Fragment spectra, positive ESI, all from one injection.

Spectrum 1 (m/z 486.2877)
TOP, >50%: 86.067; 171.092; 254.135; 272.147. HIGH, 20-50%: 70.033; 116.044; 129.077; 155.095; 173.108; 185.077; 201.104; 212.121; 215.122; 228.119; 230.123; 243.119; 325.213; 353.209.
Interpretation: Low-mass fragments fit 173.108 C11H13N2+, 171.092 C11H11N2+. RT 2.6 min.

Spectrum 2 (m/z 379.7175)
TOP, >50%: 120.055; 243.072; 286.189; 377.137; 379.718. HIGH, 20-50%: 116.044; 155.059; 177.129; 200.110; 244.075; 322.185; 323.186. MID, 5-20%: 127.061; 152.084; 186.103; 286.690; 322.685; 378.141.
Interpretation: No confident match or formula. RT 2.5 min.

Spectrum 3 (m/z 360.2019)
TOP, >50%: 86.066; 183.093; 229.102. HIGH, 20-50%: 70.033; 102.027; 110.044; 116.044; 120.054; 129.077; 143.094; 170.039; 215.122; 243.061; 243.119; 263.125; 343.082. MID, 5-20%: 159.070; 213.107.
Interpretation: No confident match or formula. RT 2.5 min.

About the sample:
Source: Coprinellus micaceus
Mass spectrometer: impact HD
Sample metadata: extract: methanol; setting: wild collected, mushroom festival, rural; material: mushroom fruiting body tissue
Project: Mount Pisgah Mushrooms 2019 Samples
Keywords: Mushrooms, Mount Pisgah
Accession: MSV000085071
